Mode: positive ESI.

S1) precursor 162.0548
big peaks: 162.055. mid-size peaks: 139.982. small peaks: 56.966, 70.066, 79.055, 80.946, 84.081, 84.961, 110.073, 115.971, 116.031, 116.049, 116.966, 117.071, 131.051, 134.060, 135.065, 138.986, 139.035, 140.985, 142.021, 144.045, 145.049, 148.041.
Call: Ion C9H8NO2+, likely [M+H]+ of C9H7NO2; structure open. RT 104 s.

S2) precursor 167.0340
big peaks: 121.029 [C7H5O2+]. mid-size peaks: 55.018 [C3H3O+], 84.960, 111.044 [C6H7O2+], 111.080, 125.023 [C6H5O3+], 139.076. small peaks: 55.055, 65.039 [C5H5+], 67.055, 69.070, 79.054, 83.049 [C5H7O+], 83.086, 84.081, 93.070, 95.049, 95.085, 97.028, 102.970, 107.049, 107.086, 112.084, 120.081, 120.981, 121.065, 121.101, 122.032, 123.044, 126.055, 140.079, 143.997, 167.034 [C8H7O4+ precursor].
Call: Ion C8H7O4+, likely [M+H]+ of C8H6O4; structure open. Confidence 0.72. RT 105 s.

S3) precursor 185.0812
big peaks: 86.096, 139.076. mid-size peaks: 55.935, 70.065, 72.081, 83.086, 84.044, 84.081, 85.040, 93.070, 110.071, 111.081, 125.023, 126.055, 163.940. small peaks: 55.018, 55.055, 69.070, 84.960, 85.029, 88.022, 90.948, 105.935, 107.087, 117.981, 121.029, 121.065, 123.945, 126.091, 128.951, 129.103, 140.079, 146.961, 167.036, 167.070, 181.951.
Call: Neutral losses: CH2O2 to 139.076, C2H2O3 to 111.081. Fragments with one fitting formula: 107.087 C8H11+, 93.070 C7H9+, 85.029 C4H5O2+, 83.086 C6H11+, 69.070 C5H9+, 55.055 C4H7+, 55.018 C3H3O+. RT 106 s.

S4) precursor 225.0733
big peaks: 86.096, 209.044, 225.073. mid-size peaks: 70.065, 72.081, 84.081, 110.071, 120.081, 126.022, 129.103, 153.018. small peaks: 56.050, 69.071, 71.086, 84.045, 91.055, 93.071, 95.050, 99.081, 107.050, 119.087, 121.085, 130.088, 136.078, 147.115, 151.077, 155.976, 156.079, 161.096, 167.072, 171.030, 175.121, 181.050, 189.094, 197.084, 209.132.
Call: Fragments with one fitting formula: 120.081 C8H10N+, 93.071 C7H9+, 72.081 C4H10N+, 71.086 C5H11+, 70.065 C4H8N+, 69.071 C5H9+. RT 107 s.

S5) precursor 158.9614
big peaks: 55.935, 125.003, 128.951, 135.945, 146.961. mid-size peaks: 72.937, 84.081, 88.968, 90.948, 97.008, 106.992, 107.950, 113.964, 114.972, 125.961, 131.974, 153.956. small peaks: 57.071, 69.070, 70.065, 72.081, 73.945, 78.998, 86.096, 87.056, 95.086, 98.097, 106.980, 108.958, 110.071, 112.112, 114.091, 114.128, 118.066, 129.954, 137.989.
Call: Likely inorganic or metal-containing ion. Confidence 0.80. RT 108 s.

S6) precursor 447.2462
big peaks: 70.065 [C4H8N+], 72.081 [C4H10N+], 86.096 [C5H12N+], 201.124 [C9H17N2O3+]. mid-size peaks: 102.055 [C4H8NO2+], 116.071 [C5H10NO2+], 132.102 [C6H14NO2+], 136.076 [C8H10NO+], 141.102 [C7H13N2O+], 169.097 [C8H13N2O2+], 173.128 [C8H17N2O2+], 215.139 [C10H19N2O3+], 219.134 [C9H19N2O4+], 229.118 [C10H17N2O4+]. small peaks: 60.045 [C2H6NO+], 73.085, 74.060 [C3H8NO+], 84.045 [C4H6NO+], 84.081 [C5H10N+], 87.055 [C3H7N2O+], 87.101, 101.072 [C4H9N2O+], 104.053, 110.071 [C5H8N3+], 120.082, 129.102 [C6H13N2O+], 130.088, 173.095, 183.114 [C9H15N2O2+], 199.075 [C13H11O2+], 202.130, 220.140, 233.153 [C15H21O2+], 243.134 [C11H19N2O4+], 279.133, 332.161 [C17H22N3O4+].
Call: Ion formula probably C19H35N4O8+. A better scan would help confirm this. Confidence 0.69. RT 109 s.

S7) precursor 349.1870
big peaks: 303.181 [C16H23N4O2+], 349.187 [C17H25N4O4+ precursor]. mid-size peaks: 70.065 [C4H8N+], 86.096 [C5H12N+], 288.170 [C16H22N3O2+], 304.187. small peaks: 60.045, 72.081 [C4H10N+], 83.060, 84.044 [C4H6NO+], 84.081 [C5H10N+], 87.055, 110.071 [C5H8N3+], 116.071, 120.081, 129.102 [C6H13N2O+], 130.086, 131.081, 136.076 [C8H10NO+], 138.053, 147.113, 159.091, 161.096, 173.128 [C8H17N2O2+], 185.093, 188.071 [C11H10NO2+], 201.124, 203.082 [C11H11N2O2+], 204.085, 205.099, 232.108, 244.164, 253.152, 276.170 [C15H22N3O2+], 289.173, 305.197 [C16H25N4O2+].
Call: Ion formula probably C17H25N4O4+. Another ion of the same compound would help confirm this. Confidence 0.77. RT 109 s.

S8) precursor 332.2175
big peaks: 173.129 [C8H17N2O2+]. mid-size peaks: 72.081 [C4H10N+], 86.096 [C5H12N+], 101.071 [C4H9N2O+], 133.032, 187.144 [C9H19N2O2+], 201.124 [C9H17N2O3+]. small peaks: 56.050, 60.045, 70.065 [C4H8N+], 74.060 [C3H8NO+], 84.044 [C4H6NO+], 84.081 [C5H10N+], 102.055, 110.071 [C5H8N3+], 116.071, 120.081 [C8H10N+], 128.107 [C7H14NO+], 129.102 [C6H13N2O+], 130.086, 132.102, 136.076, 143.118, 147.113, 157.133, 159.091 [C10H11N2+], 174.132, 175.121, 187.111, 188.148, 201.070, 202.127, 215.139 [C10H19N2O3+], 231.171.
Call: Ion C15H30N3O5+, likely [M+H]+ of C15H29N3O5; structure open. Confidence 0.95. RT 110 s.
Possible structures for C15H29N3O5 [M+H]+ (probability): Thr-Val-Leu, CC(C)CC(NC(=O)C(NC(=O)C(N)C(C)O)C(C)C)C(=O)O, p=0.20; Thr-Val-Ile, CCC(C)C(NC(=O)C(NC(=O)C(N)C(C)O)C(C)C)C(=O)O, p=0.14; none of these, p=0.66

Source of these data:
Source: Mus musculus
Mass spectrometer: Q-Exactive
Preparation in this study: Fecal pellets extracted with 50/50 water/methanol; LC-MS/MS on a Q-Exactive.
Extract: 50/50 water/methanol
Setting: On counter
Dose: 8 weeks
Treatment: room air control
Time: collection 3
Cage: 4
Latitude and longitude as deposited: 32.84 N, 117.26 W
Medium: high-fat diet
Genotype: LDLR knockout
Material: feces
Data set: Mouse Fecal Metabolites
